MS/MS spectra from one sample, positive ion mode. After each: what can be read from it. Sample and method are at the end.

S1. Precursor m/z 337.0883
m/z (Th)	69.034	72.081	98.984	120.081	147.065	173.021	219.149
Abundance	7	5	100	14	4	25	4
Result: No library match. No confident formula. Low-mass fragments fit 120.081 C8H10N+, 69.034 C4H5O+. RT = 156 s

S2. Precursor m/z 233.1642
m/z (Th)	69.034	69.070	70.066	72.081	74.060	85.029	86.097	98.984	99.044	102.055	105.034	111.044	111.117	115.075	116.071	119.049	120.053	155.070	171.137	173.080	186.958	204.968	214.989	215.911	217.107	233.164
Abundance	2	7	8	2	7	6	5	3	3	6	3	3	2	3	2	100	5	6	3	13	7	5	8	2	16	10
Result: Main product ions: 119.049 C8H7O+, 70.066 C4H8N+. Tentative composition C14H21N2O+. Estimated probability 0.60. RT = 158 s

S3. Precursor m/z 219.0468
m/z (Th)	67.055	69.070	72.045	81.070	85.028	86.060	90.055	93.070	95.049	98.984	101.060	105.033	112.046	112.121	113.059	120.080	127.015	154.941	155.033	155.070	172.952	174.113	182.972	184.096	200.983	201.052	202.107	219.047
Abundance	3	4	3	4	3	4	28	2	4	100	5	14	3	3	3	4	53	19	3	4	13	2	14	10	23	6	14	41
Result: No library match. No confident formula. RT = 159 s

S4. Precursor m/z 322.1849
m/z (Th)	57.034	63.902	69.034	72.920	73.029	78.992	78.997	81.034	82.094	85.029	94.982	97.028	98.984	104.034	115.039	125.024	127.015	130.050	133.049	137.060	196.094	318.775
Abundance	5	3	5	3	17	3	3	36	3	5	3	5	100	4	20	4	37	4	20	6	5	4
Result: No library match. No confident formula. Low-mass fragments fit 115.039 C5H7O3+, 85.029 C4H5O2+, 81.034 C5H5O+, 73.029 C3H5O2+, 57.034 C3H5O+. RT = 162 s

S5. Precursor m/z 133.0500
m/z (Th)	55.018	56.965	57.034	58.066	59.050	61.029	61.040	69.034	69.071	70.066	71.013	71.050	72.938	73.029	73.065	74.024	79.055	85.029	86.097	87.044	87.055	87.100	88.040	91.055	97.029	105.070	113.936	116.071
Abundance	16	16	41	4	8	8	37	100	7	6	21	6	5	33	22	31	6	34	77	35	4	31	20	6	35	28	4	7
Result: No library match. No confident formula. Losses from the precursor: 2 H2O to 97.029, CH2O2 to 87.044, C2H4O2 to 73.029, CH2O2 + H2O to 69.034. Low-mass fragments fit 87.044 C4H7O2+, 85.029 C4H5O2+, 73.029 C3H5O2+, 69.034 C4H5O+, 57.034 C3H5O+. RT = 163 s

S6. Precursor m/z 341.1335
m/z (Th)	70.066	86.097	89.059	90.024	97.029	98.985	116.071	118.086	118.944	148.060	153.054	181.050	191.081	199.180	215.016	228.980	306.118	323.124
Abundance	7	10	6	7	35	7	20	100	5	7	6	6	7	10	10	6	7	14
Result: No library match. Formula candidates: C15H21N2O7+ 0.69. The first would be C15H20N2O7 as [M+H]+. If C15H21N2O7+: fragment formulas: 323.124 C15H19N2O6+, 118.086 C5H12NO2+, 116.071 C5H10NO2+, 97.029 C5H5O2+. Losses from the precursor: H2O to 323.124. RT = 165 s

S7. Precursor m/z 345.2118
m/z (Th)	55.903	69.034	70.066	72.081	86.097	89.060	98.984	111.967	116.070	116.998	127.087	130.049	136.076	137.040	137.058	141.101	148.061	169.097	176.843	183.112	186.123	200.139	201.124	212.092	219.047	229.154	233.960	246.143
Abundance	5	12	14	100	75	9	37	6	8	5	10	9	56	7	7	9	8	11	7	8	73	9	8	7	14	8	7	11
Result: Main product ions: 86.097 C5H12N+, 72.081 C4H10N+. Tentative composition C15H29N4O5+. Estimated probability 0.51. RT = 165 s

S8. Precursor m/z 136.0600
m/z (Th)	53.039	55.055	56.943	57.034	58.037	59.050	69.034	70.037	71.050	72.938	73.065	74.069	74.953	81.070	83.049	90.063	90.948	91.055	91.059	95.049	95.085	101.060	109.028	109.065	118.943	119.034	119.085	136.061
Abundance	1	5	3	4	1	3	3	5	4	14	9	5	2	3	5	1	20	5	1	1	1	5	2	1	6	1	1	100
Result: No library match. No confident formula. Low-mass fragments fit 83.049 C5H7O+, 73.065 C4H9O+, 71.050 C4H7O+, 59.050 C3H7O+, 57.034 C3H5O+. RT = 167 s

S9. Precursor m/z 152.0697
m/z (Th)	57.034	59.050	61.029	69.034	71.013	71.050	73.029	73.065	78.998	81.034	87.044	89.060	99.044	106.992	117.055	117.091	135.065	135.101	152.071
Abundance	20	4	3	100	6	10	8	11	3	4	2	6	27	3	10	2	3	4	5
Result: Tentative composition C8H10NO2+. This spectrum alone may not be enough to confirm it. Estimated probability 0.67. RT = 170 s

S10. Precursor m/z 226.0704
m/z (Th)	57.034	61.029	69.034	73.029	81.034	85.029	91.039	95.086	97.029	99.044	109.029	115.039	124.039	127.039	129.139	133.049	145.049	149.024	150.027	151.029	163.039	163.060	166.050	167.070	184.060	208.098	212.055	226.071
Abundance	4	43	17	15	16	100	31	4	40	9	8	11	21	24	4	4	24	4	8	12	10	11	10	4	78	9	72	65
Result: Assigned ions: 212.055 C9H10NO5+, 184.060 C8H10NO4+, 97.029 C5H5O2+, 91.039 C3H7O3+, 85.029 C4H5O2+, 61.029 C2H5O2+. [M+H]+ of C10H11NO5; a weak lead is dimethyl 4-methoxypyridine-2,6-dicarboxylate, COC(=O)c1cc(OC)cc(C(=O)OC)n1 or something close to it. Class: Pyridines and derivatives. Estimated probability 0.50. RT = 171 s.
Chance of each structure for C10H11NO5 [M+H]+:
  dimethyl 4-methoxypyridine-2,6-dicarboxylate, COC(=O)c1cc(OC)cc(C(=O)OC)n1 (0.32)
  not listed (0.68)

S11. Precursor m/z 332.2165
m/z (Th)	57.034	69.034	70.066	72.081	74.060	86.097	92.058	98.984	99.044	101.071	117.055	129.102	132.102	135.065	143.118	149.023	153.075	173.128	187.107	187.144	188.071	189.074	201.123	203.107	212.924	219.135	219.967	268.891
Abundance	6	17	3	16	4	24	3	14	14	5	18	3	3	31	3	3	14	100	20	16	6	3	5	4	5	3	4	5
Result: Fragment formulas: 173.128 C8H17N2O2+, 135.065 C5H11O4+, 86.097 C5H12N+. C15H30N3O5+; most likely C15H29N3O5 as [M+H]+. No structure assigned. Class: Carboxylic acids and derivatives. Estimated probability 0.82. RT = 171 s.
Chance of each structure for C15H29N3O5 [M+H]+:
  Thr-Val-Leu, CC(C)CC(NC(=O)C(NC(=O)C(N)C(C)O)C(C)C)C(=O)O (0.14)
  Ser-Ile-Ile, CCC(C)C(NC(=O)C(NC(=O)C(N)CO)C(C)CC)C(=O)O (0.11)
  Thr-Val-Ile, CCC(C)C(NC(=O)C(NC(=O)C(N)C(C)O)C(C)C)C(=O)O (0.11)
  Ser-Ile-Leu, CCC(C)C(NC(=O)C(N)CO)C(=O)NC(CC(C)C)C(=O)O (0.08)
  Ser-Leu-Ile, CCC(C)C(NC(=O)C(CC(C)C)NC(=O)C(N)CO)C(=O)O (0.05)
  not listed (0.51)

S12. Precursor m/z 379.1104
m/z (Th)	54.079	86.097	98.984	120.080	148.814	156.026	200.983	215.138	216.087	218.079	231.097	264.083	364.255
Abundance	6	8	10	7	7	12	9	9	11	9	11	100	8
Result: Tentative composition C15H20N2NaO8+. This ion alone may not settle the call. Estimated probability 0.76. RT = 174 s

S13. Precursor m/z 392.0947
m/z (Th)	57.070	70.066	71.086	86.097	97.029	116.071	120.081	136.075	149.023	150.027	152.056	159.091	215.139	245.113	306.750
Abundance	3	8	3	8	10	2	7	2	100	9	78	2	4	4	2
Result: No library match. No confident formula. Low-mass fragments fit 120.081 C8H10N+, 97.029 C5H5O2+, 86.097 C5H12N+, 70.066 C4H8N+. RT = 179 s

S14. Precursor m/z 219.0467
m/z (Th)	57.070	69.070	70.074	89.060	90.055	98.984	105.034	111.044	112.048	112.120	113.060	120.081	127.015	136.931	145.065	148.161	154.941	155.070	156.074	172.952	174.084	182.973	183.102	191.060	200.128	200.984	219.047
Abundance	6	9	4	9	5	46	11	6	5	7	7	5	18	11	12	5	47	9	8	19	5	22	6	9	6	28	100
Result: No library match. No confident formula. Low-mass fragments fit 89.060 C4H9O2+. RT = 181 s

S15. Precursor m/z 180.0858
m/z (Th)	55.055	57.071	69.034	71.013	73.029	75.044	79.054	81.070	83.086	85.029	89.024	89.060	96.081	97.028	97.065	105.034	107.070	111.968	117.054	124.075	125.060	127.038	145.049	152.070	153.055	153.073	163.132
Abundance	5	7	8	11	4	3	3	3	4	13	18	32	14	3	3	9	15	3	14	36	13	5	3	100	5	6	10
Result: Fragment formulas: 107.070 C4H11O3+, 89.060 C4H9O2+, 89.024 C3H5O3+. C6H14NO5+; most likely C6H10O5 as [M+NH4]+. No structure assigned. RT = 187 s

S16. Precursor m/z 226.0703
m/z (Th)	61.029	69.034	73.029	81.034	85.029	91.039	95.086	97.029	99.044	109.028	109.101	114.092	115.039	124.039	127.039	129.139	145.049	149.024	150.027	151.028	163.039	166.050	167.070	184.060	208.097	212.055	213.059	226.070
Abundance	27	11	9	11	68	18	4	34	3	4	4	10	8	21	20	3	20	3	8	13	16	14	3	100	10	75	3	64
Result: Assigned ions: 212.055 C9H10NO5+, 184.060 C8H10NO4+, 85.029 C4H5O2+. [M+H]+ of C10H11NO5; a weak lead is dimethyl 4-methoxypyridine-2,6-dicarboxylate, COC(=O)c1cc(OC)cc(C(=O)OC)n1 or something close to it. Class: Pyridines and derivatives. Estimated probability 0.50. RT = 192 s.
Chance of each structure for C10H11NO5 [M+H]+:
  dimethyl 4-methoxypyridine-2,6-dicarboxylate, COC(=O)c1cc(OC)cc(C(=O)OC)n1 (0.32)
  not listed (0.68)

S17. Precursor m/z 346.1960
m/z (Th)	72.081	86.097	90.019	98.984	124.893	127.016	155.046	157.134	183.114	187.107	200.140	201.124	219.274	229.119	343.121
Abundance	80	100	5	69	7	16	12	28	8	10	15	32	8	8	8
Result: Fragments: 201.124 C9H17N2O3+, 157.134 C8H17N2O+, 86.097 C5H12N+, 72.081 C4H10N+. Tentative composition C15H28N3O6+. Estimated probability 0.79. RT = 199 s.
Chance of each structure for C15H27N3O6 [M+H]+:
  Leu-Asp-Val, CC(C)CC(N)C(=O)NC(CC(=O)O)C(=O)NC(C(=O)O)C(C)C (0.16)
  Ile-Asp-Val, CCC(C)C(N)C(=O)NC(CC(=O)O)C(=O)NC(C(=O)O)C(C)C (0.09)
  Leu-Val-Asp, CC(C)CC(N)C(=O)NC(C(=O)NC(CC(=O)O)C(=O)O)C(C)C (0.09)
  Val-Asp-Ile, CCC(C)C(NC(=O)C(CC(=O)O)NC(=O)C(N)C(C)C)C(=O)O (0.07)
  Asp-Ile-Val, CCC(C)C(NC(=O)C(N)CC(=O)O)C(=O)NC(C(=O)O)C(C)C (0.06)
  not listed (0.53)

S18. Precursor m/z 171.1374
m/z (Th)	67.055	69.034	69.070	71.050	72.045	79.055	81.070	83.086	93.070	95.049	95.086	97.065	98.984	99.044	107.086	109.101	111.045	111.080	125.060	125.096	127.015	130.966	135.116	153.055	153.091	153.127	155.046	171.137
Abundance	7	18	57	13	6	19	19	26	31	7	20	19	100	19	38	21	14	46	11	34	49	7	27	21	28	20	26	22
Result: Main product ions: 135.116 C10H15+, 125.096 C8H13O+, 111.080 C7H11O+, 107.086 C8H11+, 93.070 C7H9+, 69.070 C5H9+. C10H19O2+; most likely C10H18O2 as [M+H]+. No structure assigned. Estimated probability 0.98. RT = 199 s

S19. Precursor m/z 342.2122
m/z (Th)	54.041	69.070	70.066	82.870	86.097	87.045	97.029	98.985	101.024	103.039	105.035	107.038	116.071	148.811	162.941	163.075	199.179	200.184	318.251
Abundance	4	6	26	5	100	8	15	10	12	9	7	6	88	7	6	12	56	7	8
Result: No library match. No confident formula. Low-mass fragments fit 116.071 C5H10NO2+, 101.024 C4H5O3+, 97.029 C5H5O2+, 86.097 C5H12N+, 70.066 C4H8N+. RT = 201 s

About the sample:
The study covers: Bacteria, Fungi
MS platform: Q Exactive Plus
Sample: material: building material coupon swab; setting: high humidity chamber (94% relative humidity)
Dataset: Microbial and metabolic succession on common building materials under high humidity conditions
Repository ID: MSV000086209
